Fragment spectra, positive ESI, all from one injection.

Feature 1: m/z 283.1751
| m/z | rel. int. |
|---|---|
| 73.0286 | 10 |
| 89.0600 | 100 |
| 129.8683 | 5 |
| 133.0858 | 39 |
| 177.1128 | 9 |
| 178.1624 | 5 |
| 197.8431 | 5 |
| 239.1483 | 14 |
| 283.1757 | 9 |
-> [M+H]+ of C12H26O7; probably Hexaethylene glycol, OCCOCCOCCOCCOCCOCCO or a near isomer. Class: Organooxygen compounds. Confidence 0.85. Elutes at 4.3 min.
Candidates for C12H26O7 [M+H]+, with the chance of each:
Hexaethylene glycol, OCCOCCOCCOCCOCCOCCO 43%
not listed 57%
Assigned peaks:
73.0286 C3H5O2+
89.0600 C4H9O2+
133.0858 C6H13O3+
177.1128 C8H17O4+
239.1483 C10H23O6+ (C2H4O lost)
283.1757 C12H27O7+ precursor

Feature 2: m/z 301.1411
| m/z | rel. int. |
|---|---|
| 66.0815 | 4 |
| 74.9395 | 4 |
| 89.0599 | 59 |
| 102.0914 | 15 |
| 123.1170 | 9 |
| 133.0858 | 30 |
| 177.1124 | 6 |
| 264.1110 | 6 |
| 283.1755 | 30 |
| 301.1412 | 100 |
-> Fragments with one fitting formula: 123.1170 C9H15+, 89.0599 C4H9O2+. Often a marker: 89.0599 (polyethylene glycol unit); isomers are possible. Elutes at 4.2 min.

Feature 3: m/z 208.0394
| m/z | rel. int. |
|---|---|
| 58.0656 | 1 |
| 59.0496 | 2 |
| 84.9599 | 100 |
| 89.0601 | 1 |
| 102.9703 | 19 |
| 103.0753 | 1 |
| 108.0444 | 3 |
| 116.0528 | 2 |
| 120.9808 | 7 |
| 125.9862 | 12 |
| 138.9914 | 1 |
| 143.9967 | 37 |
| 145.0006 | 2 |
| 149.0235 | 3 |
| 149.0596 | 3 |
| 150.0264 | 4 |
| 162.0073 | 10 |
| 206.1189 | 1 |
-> Probably not a sample metabolite as such: calcium adduct ion, CaC7H10N3O2+. Confidence 0.80. Elutes at 4.3 min.

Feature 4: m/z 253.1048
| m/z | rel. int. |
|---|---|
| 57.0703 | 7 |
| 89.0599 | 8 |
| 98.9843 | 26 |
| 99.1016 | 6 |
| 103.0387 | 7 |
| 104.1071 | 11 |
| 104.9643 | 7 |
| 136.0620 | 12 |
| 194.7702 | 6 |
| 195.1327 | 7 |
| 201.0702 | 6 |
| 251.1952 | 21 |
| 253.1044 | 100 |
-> Fragments with one fitting formula: 104.1071 C5H14NO+, 103.0387 C4H7O3+, 89.0599 C4H9O2+, 57.0703 C4H9+. Often a marker: 104.1071 (choline), 89.0599 (polyethylene glycol unit); isomers are possible. Elutes at 4.3 min.

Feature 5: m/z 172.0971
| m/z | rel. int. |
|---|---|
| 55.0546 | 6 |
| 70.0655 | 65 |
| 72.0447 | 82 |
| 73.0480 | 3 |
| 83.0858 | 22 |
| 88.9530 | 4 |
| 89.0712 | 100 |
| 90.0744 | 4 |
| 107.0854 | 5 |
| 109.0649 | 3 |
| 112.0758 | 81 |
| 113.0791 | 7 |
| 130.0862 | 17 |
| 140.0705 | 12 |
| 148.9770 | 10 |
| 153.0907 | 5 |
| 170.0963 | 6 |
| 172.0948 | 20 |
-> Likely formula C8H13NO3 ([M+H]+, ion C8H14NO3+). Confidence 0.96. Elutes at 4.3 min.
Assigned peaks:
55.0546 C4H7+
70.0655 C4H8N+
72.0447 C3H6NO+
83.0858 C6H11+ (C2H3NO3 lost)
112.0758 C6H10NO+ (C2H4O2 lost)
130.0862 C6H12NO2+ (C2H2O lost)
140.0705 C7H10NO2+ (CH4O lost)

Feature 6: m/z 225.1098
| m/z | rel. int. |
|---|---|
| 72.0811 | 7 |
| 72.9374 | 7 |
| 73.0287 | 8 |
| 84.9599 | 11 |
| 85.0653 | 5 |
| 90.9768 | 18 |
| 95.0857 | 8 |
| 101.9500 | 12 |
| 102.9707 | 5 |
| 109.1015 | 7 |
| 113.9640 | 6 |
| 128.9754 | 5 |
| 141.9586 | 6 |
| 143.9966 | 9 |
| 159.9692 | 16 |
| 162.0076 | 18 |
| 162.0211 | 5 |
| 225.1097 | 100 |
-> Fragments with one fitting formula: 109.1015 C8H13+, 95.0857 C7H11+, 85.0653 C5H9O+, 73.0287 C3H5O2+, 72.0811 C4H10N+. Elutes at 4.1 min.

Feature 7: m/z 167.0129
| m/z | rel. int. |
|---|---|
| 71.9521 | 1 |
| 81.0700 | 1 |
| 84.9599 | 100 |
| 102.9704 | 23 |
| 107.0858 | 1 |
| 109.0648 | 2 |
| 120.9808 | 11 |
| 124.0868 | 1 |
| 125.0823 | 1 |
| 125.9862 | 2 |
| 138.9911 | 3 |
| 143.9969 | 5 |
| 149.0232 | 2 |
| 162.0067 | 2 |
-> Reads as inorganic or metal-containing ion. Confidence 0.80. Elutes at 4.4 min.

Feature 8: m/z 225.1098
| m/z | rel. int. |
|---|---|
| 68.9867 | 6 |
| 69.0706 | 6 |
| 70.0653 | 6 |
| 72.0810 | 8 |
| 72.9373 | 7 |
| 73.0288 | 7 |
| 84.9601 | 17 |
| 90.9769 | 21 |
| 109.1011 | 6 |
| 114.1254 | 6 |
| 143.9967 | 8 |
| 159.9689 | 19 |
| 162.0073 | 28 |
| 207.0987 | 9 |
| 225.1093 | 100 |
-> Losses from the precursor: H2O to 207.0987. Fragments with one fitting formula: 109.1011 C8H13+, 73.0288 C3H5O2+, 72.0810 C4H10N+, 70.0653 C4H8N+, 69.0706 C5H9+. Often a marker: 70.0653 (proline immonium); isomers are possible. Elutes at 4.0 min.

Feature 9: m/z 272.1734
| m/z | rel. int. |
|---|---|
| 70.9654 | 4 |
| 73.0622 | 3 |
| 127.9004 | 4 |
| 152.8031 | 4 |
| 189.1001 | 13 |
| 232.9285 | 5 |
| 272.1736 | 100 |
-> Composition C14H23N3NaO+; not identified further. Another ion of the same compound would help confirm this. Elutes at 4.4 min.

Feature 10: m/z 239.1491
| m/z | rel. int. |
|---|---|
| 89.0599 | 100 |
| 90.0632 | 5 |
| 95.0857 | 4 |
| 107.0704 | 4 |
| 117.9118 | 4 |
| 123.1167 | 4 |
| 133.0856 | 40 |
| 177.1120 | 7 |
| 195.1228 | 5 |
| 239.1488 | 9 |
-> [M+H]+ of C10H22O6; probably pentaethylene glycol, OCCOCCOCCOCCOCCO or a near isomer. Class: Organooxygen compounds. Confidence 0.81. Elutes at 4.1 min.
Candidates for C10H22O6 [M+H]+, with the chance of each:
pentaethylene glycol, OCCOCCOCCOCCOCCO 45%
not listed 55%
Assigned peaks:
89.0599 C4H9O2+
107.0704 C4H11O3+
123.1167 C9H15+
133.0856 C6H13O3+
177.1120 C8H17O4+ (C2H6O2 lost)
195.1228 C8H19O5+ (C2H4O lost)
239.1488 C10H23O6+ precursor

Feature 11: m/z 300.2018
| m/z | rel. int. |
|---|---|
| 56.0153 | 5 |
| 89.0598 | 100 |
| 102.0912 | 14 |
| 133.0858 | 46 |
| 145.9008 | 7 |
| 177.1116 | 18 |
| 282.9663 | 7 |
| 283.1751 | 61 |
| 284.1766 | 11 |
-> Likely Hexaethylene glycol, OCCOCCOCCOCCOCCOCCO (C12H26O7, [M+NH4]+). Class: Organooxygen compounds. Confidence 0.71. Elutes at 4.3 min.
Candidates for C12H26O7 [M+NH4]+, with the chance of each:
Hexaethylene glycol, OCCOCCOCCOCCOCCOCCO 71%
not listed 29%
Assigned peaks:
89.0598 C4H9O2+ from *CCOCCO
133.0858 C6H13O3+ from *CCOCCOCCO
283.1751 C12H27O7+ (NH3 lost)

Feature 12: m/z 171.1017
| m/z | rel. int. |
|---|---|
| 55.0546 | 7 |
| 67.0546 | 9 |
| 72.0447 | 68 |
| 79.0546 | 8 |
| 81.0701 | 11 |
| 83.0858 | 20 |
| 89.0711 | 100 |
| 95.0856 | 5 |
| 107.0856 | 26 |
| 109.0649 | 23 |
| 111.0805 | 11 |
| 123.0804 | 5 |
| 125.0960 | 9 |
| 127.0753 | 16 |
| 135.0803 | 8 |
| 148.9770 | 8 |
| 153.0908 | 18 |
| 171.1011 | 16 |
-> Tentative composition C9H15O3+. This spectrum alone may not be enough to confirm it. Elutes at 4.2 min.

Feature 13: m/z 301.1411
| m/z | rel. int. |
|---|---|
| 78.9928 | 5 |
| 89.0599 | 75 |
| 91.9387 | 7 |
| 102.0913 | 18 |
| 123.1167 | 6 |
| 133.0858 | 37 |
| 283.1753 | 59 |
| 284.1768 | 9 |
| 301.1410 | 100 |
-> Fragments with one fitting formula: 123.1167 C9H15+, 89.0599 C4H9O2+. Often a marker: 89.0599 (polyethylene glycol unit); isomers are possible. Elutes at 4.3 min.

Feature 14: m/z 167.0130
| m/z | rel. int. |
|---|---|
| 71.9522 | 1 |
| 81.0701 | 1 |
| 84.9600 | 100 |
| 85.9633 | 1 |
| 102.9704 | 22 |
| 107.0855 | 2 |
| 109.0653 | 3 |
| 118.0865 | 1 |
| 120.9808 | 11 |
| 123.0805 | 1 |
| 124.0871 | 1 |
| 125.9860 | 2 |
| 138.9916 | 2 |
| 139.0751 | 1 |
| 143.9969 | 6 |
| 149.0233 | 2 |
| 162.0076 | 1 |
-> Reads as inorganic or metal-containing ion. Confidence 0.80. Elutes at 4.2 min.

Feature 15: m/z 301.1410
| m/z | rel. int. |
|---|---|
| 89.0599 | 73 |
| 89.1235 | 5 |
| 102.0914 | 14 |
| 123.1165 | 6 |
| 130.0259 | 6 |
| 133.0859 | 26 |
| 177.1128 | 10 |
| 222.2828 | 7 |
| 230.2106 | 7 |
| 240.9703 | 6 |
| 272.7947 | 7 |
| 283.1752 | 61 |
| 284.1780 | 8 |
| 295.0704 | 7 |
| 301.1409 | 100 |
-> Fragments with one fitting formula: 123.1165 C9H15+, 89.0599 C4H9O2+. Often a marker: 89.0599 (polyethylene glycol unit); isomers are possible. Elutes at 4.3 min.

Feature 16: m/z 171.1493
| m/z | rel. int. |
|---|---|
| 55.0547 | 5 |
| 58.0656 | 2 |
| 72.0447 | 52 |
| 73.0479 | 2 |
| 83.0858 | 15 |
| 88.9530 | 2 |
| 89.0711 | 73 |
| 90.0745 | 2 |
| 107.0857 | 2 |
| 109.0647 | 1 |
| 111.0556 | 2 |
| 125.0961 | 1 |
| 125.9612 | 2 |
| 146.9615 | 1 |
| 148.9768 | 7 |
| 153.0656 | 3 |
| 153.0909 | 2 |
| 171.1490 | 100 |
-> Tentatively 3-Cyclohexyl-1,1-dimethylurea, CN(C)C(=O)NC1CCCCC1 or a related isomer (C9H18N2O, [M+H]+). Confidence 0.56. Elutes at 4.1 min.
Candidates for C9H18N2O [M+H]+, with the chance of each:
3-Cyclohexyl-1,1-dimethylurea, CN(C)C(=O)NC1CCCCC1 32%
not listed 68%
Assigned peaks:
55.0547 C4H7+
72.0447 C3H6NO+ (C6H13N lost)
83.0858 C6H11+ (C3H8N2O lost)
89.0711 C3H9N2O+ (C6H10 lost)
171.1490 C9H19N2O+ precursor

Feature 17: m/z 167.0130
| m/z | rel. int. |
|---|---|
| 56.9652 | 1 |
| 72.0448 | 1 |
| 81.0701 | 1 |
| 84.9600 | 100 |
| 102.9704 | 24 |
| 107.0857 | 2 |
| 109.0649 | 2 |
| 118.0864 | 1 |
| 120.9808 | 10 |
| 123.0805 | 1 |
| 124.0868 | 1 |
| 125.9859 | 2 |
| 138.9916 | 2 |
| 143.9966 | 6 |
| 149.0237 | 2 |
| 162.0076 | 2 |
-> Reads as inorganic or metal-containing ion. Confidence 0.80. Elutes at 4.2 min.

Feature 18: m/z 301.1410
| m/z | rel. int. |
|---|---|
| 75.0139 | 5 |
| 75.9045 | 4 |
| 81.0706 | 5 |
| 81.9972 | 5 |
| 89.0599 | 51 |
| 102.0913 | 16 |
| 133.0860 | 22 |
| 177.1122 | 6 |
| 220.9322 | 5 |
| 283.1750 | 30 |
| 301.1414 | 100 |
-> Fragments with one fitting formula: 89.0599 C4H9O2+, 81.0706 C6H9+. Often a marker: 89.0599 (polyethylene glycol unit); isomers are possible. Elutes at 4.1 min.

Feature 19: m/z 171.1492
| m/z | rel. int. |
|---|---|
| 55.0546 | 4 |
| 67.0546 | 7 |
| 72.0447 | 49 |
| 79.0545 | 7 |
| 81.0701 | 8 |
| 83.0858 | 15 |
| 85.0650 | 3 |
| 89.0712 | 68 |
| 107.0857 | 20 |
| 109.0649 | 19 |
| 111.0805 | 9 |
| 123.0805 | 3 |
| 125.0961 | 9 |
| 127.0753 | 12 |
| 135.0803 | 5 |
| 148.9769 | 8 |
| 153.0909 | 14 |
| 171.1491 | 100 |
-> Likely formula C9H18N2O ([M+H]+, ion C9H19N2O+). This scan alone may not settle the call. Confidence 0.88. Elutes at 4.2 min.
Assigned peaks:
55.0546 C4H7+
67.0546 C5H7+
72.0447 C3H6NO+ (C6H13N lost)
79.0545 C6H7+ (C3H12N2O lost)
81.0701 C6H9+ (C3H10N2O lost)
83.0858 C6H11+ (C3H8N2O lost)
85.0650 C5H9O+ (C4H10N2 lost)
89.0712 C3H9N2O+ (C6H10 lost)
107.0857 C8H11+ (CH8N2O lost)
111.0805 C7H11O+ (C2H8N2 lost)
125.0961 C8H13O+ (CH6N2 lost)
171.1491 C9H19N2O+ precursor

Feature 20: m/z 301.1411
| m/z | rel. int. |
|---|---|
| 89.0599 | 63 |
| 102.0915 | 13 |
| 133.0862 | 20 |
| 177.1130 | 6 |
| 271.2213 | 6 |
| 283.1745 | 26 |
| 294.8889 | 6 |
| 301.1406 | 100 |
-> Fragments with one fitting formula: 133.0862 C6H13O3+, 89.0599 C4H9O2+. Often a marker: 133.0862 (polyethylene glycol unit), 89.0599 (polyethylene glycol unit); isomers are possible. Elutes at 4.0 min.

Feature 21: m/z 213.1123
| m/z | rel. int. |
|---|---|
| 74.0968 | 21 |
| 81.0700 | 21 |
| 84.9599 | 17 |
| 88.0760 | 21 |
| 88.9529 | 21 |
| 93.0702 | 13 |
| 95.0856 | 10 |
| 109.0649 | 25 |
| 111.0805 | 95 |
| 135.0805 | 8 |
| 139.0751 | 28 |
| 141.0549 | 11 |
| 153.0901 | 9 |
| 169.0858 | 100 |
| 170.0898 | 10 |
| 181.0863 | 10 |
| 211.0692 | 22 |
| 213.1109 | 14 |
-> Likely formula C11H16O4 ([M+H]+, ion C11H17O4+). Confidence 0.86. Elutes at 4.1 min.
Assigned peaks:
81.0700 C6H9+
93.0702 C7H9+
95.0856 C7H11+
109.0649 C7H9O+
111.0805 C7H11O+
135.0805 C9H11O+ (C2H6O3 lost)
139.0751 C8H11O2+ (C3H6O2 lost)
141.0549 C7H9O3+ (C4H8O lost)
169.0858 C9H13O3+ (C2H4O lost)
181.0863 C10H13O3+ (CH4O lost)
213.1109 C11H17O4+ precursor

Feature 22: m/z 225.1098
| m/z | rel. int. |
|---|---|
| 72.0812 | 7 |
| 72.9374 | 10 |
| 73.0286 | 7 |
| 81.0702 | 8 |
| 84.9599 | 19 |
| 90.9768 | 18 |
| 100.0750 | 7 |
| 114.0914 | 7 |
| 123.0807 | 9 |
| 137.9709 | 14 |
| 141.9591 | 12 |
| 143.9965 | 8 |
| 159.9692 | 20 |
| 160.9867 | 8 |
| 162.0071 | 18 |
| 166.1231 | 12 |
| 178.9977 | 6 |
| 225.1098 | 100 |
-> Tentative composition C10H18NaO4+. This spectrum alone may not be enough to confirm it. Elutes at 4.3 min.

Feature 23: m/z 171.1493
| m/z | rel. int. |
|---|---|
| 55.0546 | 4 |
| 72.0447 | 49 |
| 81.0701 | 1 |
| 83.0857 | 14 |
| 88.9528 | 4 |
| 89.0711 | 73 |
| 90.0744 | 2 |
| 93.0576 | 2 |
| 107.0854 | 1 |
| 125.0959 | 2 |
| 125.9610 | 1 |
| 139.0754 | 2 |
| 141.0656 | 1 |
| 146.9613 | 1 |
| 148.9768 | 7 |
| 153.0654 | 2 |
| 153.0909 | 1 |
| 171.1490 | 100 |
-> Tentatively 3-Cyclohexyl-1,1-dimethylurea, CN(C)C(=O)NC1CCCCC1 or a related isomer (C9H18N2O, [M+H]+). Confidence 0.56. Elutes at 4.1 min.
Candidates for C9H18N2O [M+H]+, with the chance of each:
3-Cyclohexyl-1,1-dimethylurea, CN(C)C(=O)NC1CCCCC1 32%
not listed 68%
Assigned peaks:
55.0546 C4H7+
72.0447 C3H6NO+ (C6H13N lost)
83.0857 C6H11+ (C3H8N2O lost)
89.0711 C3H9N2O+ (C6H10 lost)
171.1490 C9H19N2O+ precursor

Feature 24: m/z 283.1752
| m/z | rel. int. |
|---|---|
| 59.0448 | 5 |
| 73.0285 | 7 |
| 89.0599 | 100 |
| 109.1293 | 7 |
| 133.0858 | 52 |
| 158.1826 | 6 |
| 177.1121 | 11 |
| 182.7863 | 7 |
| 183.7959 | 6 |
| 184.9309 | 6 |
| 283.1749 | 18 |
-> Tentatively Hexaethylene glycol, OCCOCCOCCOCCOCCOCCO (C12H26O7, [M+H]+). Class: Organooxygen compounds. Confidence 0.63. Elutes at 4.2 min.
Candidates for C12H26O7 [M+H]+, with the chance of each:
Hexaethylene glycol, OCCOCCOCCOCCOCCOCCO 63%
not listed 37%
Assigned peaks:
73.0285 C3H5O2+
89.0599 C4H9O2+
133.0858 C6H13O3+
177.1121 C8H17O4+
283.1749 C12H27O7+ precursor

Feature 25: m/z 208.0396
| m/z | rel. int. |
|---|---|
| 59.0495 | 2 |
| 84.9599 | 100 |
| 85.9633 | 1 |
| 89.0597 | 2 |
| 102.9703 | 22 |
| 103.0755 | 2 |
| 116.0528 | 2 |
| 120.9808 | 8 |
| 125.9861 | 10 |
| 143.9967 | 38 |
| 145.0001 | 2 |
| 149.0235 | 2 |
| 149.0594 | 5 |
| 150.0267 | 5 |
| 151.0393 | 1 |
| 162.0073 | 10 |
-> Probably not a sample metabolite as such: calcium adduct ion, CaC7H10N3O2+. Confidence 0.80. Elutes at 4.2 min.

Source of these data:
Source: Mitragyna speciosa
Acquired on: Q Exactive Plus
Method: positive mode, Q Exactive Plus
Strain: red vein
Material: leaf
Study: Mitragyna speciosa alkaloid fraction from MeOH crude extract
Tags: Natural Product
Accession: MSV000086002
